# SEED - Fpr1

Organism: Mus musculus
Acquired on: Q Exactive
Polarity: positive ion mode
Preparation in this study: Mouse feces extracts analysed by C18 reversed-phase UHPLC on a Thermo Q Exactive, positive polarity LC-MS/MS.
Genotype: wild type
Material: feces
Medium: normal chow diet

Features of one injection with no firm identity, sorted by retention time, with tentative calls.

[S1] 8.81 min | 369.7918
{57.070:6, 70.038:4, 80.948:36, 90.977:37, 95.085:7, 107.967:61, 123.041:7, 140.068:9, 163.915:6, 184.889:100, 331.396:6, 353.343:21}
Reads as inorganic or metal-containing ion. Confidence 0.80.

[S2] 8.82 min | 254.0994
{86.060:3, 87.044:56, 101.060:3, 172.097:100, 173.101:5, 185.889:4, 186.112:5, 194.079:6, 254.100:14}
Tentatively 2-[acetyl(2-acetyloxyethyl)amino]ethyl acetate, CC(=O)OCCN(CCOC(C)=O)C(C)=O (C10H17NO5, [M+Na]+). Confidence 0.65.
Structure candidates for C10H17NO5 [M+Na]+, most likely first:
- 0.65 2-[acetyl(2-acetyloxyethyl)amino]ethyl acetate, CC(=O)OCCN(CCOC(C)=O)C(C)=O
- 0.35 not listed
Peaks:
- 87.044: C4H7O2+
- 172.097: C8H14NO3+ (C2H3NaO2 lost)
- 186.112: C9H16NO3+ (CHNaO2 lost)
- 194.079: C8H13NNaO3+ (C2H4O2 lost)
- 254.100: precursor

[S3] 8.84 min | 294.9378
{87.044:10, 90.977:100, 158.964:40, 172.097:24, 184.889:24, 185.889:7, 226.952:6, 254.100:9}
Reads as inorganic or metal-containing ion. Confidence 0.80.

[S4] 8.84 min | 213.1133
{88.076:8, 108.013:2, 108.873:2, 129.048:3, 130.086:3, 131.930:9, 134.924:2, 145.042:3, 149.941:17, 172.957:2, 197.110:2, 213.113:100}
Ion formula probably C12H13N4+. This scan alone may not settle the call.

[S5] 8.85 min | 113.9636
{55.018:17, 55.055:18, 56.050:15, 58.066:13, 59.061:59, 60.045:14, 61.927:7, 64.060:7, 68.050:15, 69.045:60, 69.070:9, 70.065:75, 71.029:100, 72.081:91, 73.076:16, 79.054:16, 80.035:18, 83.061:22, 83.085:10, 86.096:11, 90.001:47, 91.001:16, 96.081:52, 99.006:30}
Reads as iron adduct ion (FeC2H4NO+). This scan alone may not settle the call. Confidence 0.95.

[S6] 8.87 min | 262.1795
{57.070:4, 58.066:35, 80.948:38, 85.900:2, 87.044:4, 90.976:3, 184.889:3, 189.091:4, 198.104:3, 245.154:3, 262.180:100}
Ion formula probably C16H24NO2+. This scan alone may not settle the call. Confidence 0.90.
Structure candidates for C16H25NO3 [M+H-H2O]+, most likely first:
- 0.30 Axomadol, COc1cccc(C2(O)CC(O)CCC2CN(C)C)c1
- 0.70 not listed
Peaks:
- 57.070: C4H9+
- 58.066: C3H8N+
- 87.044: C4H7O2+
- 189.091: C12H13O2+ (C4H11N lost)
- 245.154: C16H21O2+ (NH3 lost)
- 262.180: precursor

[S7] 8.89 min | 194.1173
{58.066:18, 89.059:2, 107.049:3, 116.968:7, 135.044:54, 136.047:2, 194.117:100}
Tentatively (4-carboxyphenyl)methyl-trimethylazanium, C[N+](C)(C)Cc1ccc(C(=O)O)cc1 (C11H16NO2, [M]+). Confidence 0.57.
Structure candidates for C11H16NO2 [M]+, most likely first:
- 0.57 (4-carboxyphenyl)methyl-trimethylazanium, C[N+](C)(C)Cc1ccc(C(=O)O)cc1
- 0.06 (3-carboxyphenyl)methyl-trimethylazanium, C[N+](C)(C)Cc1cccc(C(=O)O)c1
- 0.37 not listed
Peaks:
- 58.066: C3H8N+
- 107.049: C7H7O+ (C4H9NO lost)
- 135.044: C8H7O2+ (C3H9N lost)
- 194.117: precursor

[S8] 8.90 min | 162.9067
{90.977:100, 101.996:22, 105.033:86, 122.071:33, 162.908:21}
Reads as inorganic or metal-containing ion. This scan alone may not settle the call. Confidence 0.78.

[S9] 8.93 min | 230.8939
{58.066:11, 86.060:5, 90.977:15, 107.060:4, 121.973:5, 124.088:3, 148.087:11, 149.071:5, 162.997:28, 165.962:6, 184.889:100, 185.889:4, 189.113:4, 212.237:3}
Neutral losses: CH2O2 to 184.889.

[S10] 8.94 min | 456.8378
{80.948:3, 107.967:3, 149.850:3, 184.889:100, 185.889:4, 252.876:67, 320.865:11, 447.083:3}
Reads as inorganic or metal-containing ion. Confidence 0.80.

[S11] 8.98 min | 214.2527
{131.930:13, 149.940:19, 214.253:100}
Composition C14H32N+; not identified further. This scan alone may not settle the call.

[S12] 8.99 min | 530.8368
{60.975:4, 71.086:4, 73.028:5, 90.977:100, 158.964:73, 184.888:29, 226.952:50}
Reads as salt cluster ion (C5H9O12Cl2Na7K+). Confidence 0.85.

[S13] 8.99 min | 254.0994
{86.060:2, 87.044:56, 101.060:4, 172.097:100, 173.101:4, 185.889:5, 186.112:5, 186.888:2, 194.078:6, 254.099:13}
Tentatively 2-[acetyl(2-acetyloxyethyl)amino]ethyl acetate, CC(=O)OCCN(CCOC(C)=O)C(C)=O (C10H17NO5, [M+Na]+). Confidence 0.65.
Structure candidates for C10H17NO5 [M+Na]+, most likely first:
- 0.65 2-[acetyl(2-acetyloxyethyl)amino]ethyl acetate, CC(=O)OCCN(CCOC(C)=O)C(C)=O
- 0.35 not listed
Peaks:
- 87.044: C4H7O2+
- 172.097: C8H14NO3+ (C2H3NaO2 lost)
- 186.112: C9H16NO3+ (CHNaO2 lost)
- 194.078: C8H13NNaO3+ (C2H4O2 lost)
- 254.099: precursor

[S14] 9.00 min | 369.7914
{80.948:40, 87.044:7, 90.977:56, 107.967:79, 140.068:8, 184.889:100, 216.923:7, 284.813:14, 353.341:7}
Reads as inorganic or metal-containing ion. Confidence 0.80.

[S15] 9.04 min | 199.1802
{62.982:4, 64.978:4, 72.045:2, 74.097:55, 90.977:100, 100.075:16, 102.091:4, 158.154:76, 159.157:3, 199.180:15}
Ion formula probably C11H23N2O+. Confidence 0.89.
Peaks:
- 74.097: C4H12N+
- 100.075: C5H10NO+ (C6H13N lost)
- 102.091: C5H12NO+ (C6H11N lost)
- 158.154: C9H20NO+ (C2H3N lost)
- 199.180: precursor

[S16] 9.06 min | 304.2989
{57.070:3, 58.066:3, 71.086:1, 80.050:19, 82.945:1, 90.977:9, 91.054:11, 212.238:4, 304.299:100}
[M]+ of C21H38N; a weak lead is Benzododecinium, CCCCCCCCCCCC[N+](C)(C)Cc1ccccc1 or something close to it. Confidence 0.52.
Structure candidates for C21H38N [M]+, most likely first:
- 0.52 Benzododecinium, CCCCCCCCCCCC[N+](C)(C)Cc1ccccc1
- 0.10 Cetylpyridinium, CCCCCCCCCCCCCCCC[n+]1ccccc1
- 0.38 not listed
Peaks:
- 57.070: C4H9+
- 58.066: C3H8N+
- 71.086: C5H11+
- 80.050: C5H6N+
- 91.054: C7H7+
- 212.238: C14H30N+ (C7H8 lost)
- 304.299: precursor

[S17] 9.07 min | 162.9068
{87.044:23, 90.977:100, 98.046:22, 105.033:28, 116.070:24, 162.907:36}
Reads as inorganic or metal-containing ion. This scan alone may not settle the call. Confidence 0.78.

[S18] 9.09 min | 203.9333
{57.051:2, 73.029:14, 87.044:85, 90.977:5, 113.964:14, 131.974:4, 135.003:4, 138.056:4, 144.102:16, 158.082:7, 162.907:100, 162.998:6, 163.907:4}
Not annotated.

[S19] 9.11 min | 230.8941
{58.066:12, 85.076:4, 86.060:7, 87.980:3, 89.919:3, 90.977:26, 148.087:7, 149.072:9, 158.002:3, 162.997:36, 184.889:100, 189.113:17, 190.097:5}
Neutral losses: CH2O2 to 184.889.
